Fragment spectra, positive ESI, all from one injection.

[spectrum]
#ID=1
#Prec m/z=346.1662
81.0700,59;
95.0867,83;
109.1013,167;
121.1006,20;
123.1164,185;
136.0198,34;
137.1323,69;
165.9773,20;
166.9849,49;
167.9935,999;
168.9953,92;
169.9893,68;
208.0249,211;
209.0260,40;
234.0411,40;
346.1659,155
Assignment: Ion formula probably C19H24NO5+. The call may need more than this one scan. Estimated probability 0.67. tR 9.6 min.
Peaks:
  346.1659 = C19H24NO5+ precursor
  208.0249 = C9H6NO5+
  137.1323 = C10H17+
  123.1164 = C9H15+
  109.1013 = C8H13+
  81.0700 = C6H9+

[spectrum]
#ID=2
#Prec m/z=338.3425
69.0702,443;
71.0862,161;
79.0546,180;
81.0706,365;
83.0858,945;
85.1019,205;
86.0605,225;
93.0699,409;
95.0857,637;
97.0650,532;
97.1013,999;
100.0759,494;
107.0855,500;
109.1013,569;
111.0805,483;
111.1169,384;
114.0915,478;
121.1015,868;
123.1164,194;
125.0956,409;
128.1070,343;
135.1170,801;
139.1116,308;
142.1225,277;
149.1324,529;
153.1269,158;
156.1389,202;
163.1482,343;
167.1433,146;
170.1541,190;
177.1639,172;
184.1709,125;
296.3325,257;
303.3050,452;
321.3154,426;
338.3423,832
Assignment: Ion C22H44NO+, likely [M+H]+ of C22H43NO; structure open. Class: Fatty Acyls. Estimated probability 0.97. tR 9.7 min.
Peaks:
  338.3423 = C22H44NO+ precursor
  321.3154 = C22H41O+ loss of NH3
  303.3050 = C22H39+ loss of H2O + NH3
  296.3325 = C20H42N+ loss of C2H2O
  177.1639 = C13H21+
  170.1541 = C10H20NO+
  167.1433 = C11H19O+
  163.1482 = C12H19+
  156.1389 = C9H18NO+
  153.1269 = C10H17O+
  149.1324 = C11H17+
  142.1225 = C8H16NO+
  139.1116 = C9H15O+
  135.1170 = C10H15+
  128.1070 = C7H14NO+
  125.0956 = C8H13O+
  123.1164 = C9H15+
  121.1015 = C9H13+
  114.0915 = C6H12NO+
  111.1169 = C8H15+
  111.0805 = C7H11O+
  109.1013 = C8H13+
  107.0855 = C8H11+
  100.0759 = C5H10NO+
  97.1013 = C7H13+
  97.0650 = C6H9O+
  95.0857 = C7H11+
  93.0699 = C7H9+
  86.0605 = C4H8NO+
  85.1019 = C6H13+
  83.0858 = C6H11+
  81.0706 = C6H9+
  79.0546 = C6H7+
  71.0862 = C5H11+
  69.0702 = C5H9+

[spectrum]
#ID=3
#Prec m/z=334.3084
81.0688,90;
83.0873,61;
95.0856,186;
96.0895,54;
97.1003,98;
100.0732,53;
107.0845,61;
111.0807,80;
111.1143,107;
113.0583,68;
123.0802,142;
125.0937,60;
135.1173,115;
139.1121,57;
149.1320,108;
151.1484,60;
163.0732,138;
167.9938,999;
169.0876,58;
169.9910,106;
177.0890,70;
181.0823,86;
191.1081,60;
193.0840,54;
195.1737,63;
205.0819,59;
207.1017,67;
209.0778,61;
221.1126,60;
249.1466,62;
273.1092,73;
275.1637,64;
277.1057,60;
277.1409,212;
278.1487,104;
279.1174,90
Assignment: Low-mass fragments fit 149.1320 C11H17+, 111.0807 C7H11O+, 97.1003 C7H13+, 95.0856 C7H11+. No formula scored well. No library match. tR 9.8 min.

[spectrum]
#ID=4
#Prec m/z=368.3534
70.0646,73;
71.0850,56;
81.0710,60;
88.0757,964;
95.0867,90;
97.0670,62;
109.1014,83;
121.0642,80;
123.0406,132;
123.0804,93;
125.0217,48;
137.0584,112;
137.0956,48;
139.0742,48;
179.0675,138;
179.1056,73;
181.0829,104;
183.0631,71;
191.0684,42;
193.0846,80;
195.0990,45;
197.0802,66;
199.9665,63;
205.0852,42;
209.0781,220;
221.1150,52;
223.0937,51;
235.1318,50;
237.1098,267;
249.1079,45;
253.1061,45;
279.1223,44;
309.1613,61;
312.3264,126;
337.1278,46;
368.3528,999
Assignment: Low-mass fragments fit 109.1014 C8H13+, 88.0757 C4H10NO+, 71.0850 C5H11+, 70.0646 C4H8N+. Ranked ion formulas (unconfirmed): C23H46NO2+ (score 0.20, explains 36%). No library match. tR 9.9 min.

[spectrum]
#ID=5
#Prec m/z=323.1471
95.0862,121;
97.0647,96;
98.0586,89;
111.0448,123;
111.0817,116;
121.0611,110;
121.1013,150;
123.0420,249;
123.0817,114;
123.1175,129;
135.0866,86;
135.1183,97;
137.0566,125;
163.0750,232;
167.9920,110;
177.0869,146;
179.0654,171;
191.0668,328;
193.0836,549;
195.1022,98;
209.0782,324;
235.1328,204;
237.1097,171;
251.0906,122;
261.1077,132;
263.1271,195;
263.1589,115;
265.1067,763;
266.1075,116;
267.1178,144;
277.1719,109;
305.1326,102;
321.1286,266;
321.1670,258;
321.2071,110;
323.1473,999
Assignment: Ion formula probably C15H24NaO6+. A better scan would help confirm this. tR 9.9 min.

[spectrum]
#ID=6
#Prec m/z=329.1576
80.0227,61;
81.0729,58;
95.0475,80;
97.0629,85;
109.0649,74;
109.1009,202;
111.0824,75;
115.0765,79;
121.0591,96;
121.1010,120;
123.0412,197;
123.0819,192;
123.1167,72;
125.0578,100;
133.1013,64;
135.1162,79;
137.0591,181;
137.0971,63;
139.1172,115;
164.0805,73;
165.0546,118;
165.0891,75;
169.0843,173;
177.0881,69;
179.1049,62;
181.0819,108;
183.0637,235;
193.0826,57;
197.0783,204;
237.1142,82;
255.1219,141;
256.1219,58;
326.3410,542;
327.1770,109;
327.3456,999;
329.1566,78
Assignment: Ion formula probably C14H26NaO7+. This ion alone may not settle the call. tR 9.9 min.

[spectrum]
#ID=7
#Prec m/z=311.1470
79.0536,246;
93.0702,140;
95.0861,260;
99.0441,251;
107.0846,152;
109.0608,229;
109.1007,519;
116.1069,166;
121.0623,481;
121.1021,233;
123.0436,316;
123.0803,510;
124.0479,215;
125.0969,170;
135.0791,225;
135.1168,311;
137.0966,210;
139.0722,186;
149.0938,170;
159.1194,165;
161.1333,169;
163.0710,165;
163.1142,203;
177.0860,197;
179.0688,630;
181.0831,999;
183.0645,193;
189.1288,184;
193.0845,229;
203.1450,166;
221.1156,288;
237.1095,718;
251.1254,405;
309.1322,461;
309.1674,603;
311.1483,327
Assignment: Ion formula probably C14H24NaO6+. Estimated probability 0.77. tR 10.0 min.
Peaks:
  311.1483 = C14H24NaO6+ precursor
  251.1254 = C12H20NaO4+ loss of C2H4O2
  237.1095 = C11H18NaO4+ loss of C3H6O2
  221.1156 = C11H18NaO3+ loss of C3H6O3
  193.0845 = C9H14NaO3+
  183.0645 = C9H11O4+
  181.0831 = C8H14NaO3+
  179.0688 = C8H12NaO3+
  161.1333 = C12H17+
  149.0938 = C8H14NaO+
  139.0722 = C6H12NaO2+
  137.0966 = C9H13O+
  135.1168 = C10H15+
  125.0969 = C8H13O+
  123.0803 = C8H11O+
  121.1021 = C9H13+
  121.0623 = C6H10NaO+
  109.1007 = C8H13+
  107.0846 = C8H11+
  99.0441 = C5H7O2+
  95.0861 = C7H11+
  93.0702 = C7H9+
  79.0536 = C6H7+

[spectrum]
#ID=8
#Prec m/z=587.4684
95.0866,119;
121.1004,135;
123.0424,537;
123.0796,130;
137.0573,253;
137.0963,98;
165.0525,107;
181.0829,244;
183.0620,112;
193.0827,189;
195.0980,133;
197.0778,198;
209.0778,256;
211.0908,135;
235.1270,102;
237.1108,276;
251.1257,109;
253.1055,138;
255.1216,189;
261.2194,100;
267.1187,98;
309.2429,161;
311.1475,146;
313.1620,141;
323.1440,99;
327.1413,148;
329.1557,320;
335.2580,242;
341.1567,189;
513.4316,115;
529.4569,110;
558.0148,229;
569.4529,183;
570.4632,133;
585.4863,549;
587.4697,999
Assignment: Ion formula probably C37H63O5+. A better scan would help confirm this. Some main peaks are unassigned, so the spectrum may be mixed. tR 10.0 min.

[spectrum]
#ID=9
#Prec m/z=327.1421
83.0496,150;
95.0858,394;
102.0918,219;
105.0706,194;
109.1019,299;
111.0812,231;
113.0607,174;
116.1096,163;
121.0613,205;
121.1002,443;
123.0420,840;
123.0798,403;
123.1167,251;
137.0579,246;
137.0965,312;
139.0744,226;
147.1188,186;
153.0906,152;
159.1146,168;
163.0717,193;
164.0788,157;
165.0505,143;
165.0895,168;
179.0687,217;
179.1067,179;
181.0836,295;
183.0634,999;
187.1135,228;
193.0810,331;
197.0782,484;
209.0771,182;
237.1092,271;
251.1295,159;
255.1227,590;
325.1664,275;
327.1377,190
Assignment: Ion formula probably C14H24NaO7+. The call may need more than this one scan. Estimated probability 0.70. tR 10.0 min.
Peaks:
  327.1377 = C14H24NaO7+ precursor
  255.1227 = C13H19O5+ loss of CH5NaO2
  237.1092 = C11H18NaO4+ loss of C3H6O3
  197.0782 = C8H14NaO4+
  183.0634 = C7H12NaO4+
  181.0836 = C8H14NaO3+
  179.1067 = C11H15O2+
  179.0687 = C8H12NaO3+
  165.0895 = C8H14NaO2+
  153.0906 = C9H13O2+
  139.0744 = C8H11O2+
  137.0965 = C9H13O+
  137.0579 = C6H10NaO2+
  123.1167 = C9H15+
  123.0798 = C8H11O+
  111.0812 = C7H11O+
  109.1019 = C8H13+
  105.0706 = C8H9+
  95.0858 = C7H11+
  83.0496 = C5H7O+

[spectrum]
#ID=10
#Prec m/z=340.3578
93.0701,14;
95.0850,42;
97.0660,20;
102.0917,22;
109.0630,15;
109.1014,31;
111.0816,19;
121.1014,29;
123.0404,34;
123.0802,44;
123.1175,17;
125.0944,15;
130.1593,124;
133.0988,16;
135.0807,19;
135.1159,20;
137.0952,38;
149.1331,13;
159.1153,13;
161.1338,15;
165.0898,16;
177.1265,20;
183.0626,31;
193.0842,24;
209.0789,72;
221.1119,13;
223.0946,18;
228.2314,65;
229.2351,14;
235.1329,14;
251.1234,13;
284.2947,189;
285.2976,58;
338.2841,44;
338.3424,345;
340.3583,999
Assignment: Ion C22H46NO+, likely [M+H]+ of C22H45NO; structure open. tR 10.0 min.

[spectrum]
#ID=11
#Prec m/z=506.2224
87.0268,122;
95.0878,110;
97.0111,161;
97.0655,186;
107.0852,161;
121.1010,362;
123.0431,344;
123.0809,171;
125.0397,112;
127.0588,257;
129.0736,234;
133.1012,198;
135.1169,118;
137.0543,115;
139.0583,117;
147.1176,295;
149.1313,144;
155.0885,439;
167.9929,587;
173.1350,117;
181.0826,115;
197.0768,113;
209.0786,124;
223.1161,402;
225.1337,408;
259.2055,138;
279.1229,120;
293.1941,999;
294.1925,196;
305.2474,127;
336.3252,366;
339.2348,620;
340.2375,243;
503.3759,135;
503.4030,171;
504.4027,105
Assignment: Low-mass fragments fit 147.1176 C11H15+, 135.1169 C10H15+, 133.1012 C10H13+, 123.0809 C8H11O+, 121.1010 C9H13+, 107.0852 C8H11+, 97.0655 C6H9O+. No formula scored well. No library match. tR 10.1 min.

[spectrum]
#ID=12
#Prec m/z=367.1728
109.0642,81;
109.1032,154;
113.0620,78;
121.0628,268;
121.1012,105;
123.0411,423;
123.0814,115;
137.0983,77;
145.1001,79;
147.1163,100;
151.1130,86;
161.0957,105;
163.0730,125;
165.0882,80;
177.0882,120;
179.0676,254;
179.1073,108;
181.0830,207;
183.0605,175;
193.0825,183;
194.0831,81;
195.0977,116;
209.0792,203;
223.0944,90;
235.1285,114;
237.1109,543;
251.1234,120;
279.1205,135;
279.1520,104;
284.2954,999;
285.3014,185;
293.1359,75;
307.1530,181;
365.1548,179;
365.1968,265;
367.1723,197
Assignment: Ion formula probably C17H28NaO7+. The call may need more than this one scan. Estimated probability 0.62. tR 10.1 min.
Peaks:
  367.1723 = C17H28NaO7+ precursor
  293.1359 = C14H22NaO5+ loss of C3H6O2
  279.1205 = C13H20NaO5+ loss of C4H8O2
  223.0944 = C10H16NaO4+
  209.0792 = C9H14NaO4+
  193.0825 = C9H14NaO3+
  181.0830 = C8H14NaO3+
  179.1073 = C11H15O2+
  179.0676 = C8H12NaO3+
  177.0882 = C9H14NaO2+
  165.0882 = C8H14NaO2+
  163.0730 = C8H12NaO2+
  161.0957 = C11H13O+
  147.1163 = C11H15+
  123.0814 = C8H11O+
  121.1012 = C9H13+
  121.0628 = C6H10NaO+
  109.0642 = C7H9O+

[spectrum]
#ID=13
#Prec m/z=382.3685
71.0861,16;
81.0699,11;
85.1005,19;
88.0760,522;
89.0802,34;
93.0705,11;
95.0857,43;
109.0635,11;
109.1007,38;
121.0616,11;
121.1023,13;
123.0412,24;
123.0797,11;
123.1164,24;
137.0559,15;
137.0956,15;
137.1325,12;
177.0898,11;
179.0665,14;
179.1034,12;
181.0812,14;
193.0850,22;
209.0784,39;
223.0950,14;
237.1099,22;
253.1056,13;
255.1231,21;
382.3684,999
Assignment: Ranked ion formulas (unconfirmed): C24H48NO2+ (score 0.79, explains 51%). The first would be C24H47NO2 as [M+H]+. If C24H48NO2+: main product ions: 123.1164 C9H15+, 109.1007 C8H13+, 95.0857 C7H11+, 88.0760 C4H10NO+. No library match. tR 10.1 min.

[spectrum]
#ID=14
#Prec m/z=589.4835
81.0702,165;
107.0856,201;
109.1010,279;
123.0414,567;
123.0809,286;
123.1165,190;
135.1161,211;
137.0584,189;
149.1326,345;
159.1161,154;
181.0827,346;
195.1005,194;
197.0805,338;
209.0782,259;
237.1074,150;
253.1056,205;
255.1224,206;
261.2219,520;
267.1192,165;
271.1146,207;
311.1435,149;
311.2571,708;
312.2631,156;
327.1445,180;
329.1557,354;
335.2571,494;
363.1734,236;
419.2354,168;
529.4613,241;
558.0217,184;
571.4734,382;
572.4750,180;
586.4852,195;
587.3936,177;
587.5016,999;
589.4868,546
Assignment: Losses from the precursor: H2O to 571.4734, C2H4O2 to 529.4613. Low-mass fragments fit 159.1161 C12H15+, 149.1326 C11H17+, 135.1161 C10H15+, 123.1165 C9H15+, 123.0809 C8H11O+, 109.1010 C8H13+, 107.0856 C8H11+, 81.0702 C6H9+. No formula scored well. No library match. tR 10.3 min.

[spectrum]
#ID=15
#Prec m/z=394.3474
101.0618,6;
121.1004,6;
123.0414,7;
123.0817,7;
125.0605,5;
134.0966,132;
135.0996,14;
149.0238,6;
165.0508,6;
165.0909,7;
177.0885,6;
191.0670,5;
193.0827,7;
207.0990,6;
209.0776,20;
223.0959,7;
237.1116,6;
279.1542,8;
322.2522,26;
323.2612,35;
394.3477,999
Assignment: Tentatively DODPA, CC(C)(C)CC(C)(C)c1ccc(Nc2ccc(C(C)(C)CC(C)(C)C)cc2)cc1 (C28H43N, [M+H]+). Class: Benzene and substituted derivatives. Estimated probability 0.67. tR 10.4 min.
Ranked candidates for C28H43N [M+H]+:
  DODPA, CC(C)(C)CC(C)(C)c1ccc(Nc2ccc(C(C)(C)CC(C)(C)C)cc2)cc1 (67%)
  CCCCCC(C)(C)c1ccc(Nc2ccc(C(C)(C)CCCCC)cc2)cc1 (5%)
  none of these (28%)
Peaks:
  394.3477 = C28H44N+ precursor
  323.2612 = C23H33N+•
  322.2522 = C23H32N+ loss of C5H12
  134.0966 = C9H12N+
  121.1004 = C9H13+

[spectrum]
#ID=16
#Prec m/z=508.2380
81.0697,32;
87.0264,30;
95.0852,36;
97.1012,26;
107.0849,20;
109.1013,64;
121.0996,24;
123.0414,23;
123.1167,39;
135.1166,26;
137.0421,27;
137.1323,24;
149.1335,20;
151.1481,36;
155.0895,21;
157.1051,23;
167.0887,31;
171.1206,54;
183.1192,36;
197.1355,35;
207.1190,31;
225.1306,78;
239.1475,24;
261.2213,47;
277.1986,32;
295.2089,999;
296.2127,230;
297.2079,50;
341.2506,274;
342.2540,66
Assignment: Low-mass fragments fit 109.1013 C8H13+. Ranked ion formulas (unconfirmed): C26H38NO7S+ (score 0.43, explains 97%). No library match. tR 10.4 min.

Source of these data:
Source given for the study: food metagenome
Mass spectrometer: maXis
Preparation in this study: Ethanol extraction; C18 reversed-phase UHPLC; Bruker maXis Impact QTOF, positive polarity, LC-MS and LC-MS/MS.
Food: Plantain with butter and sugar
Setting: Amazon food
Extract: ethanol
Method: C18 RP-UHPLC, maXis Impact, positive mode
Material: food
Study: UrbanizationGradient Foods
Tags: food, amazon
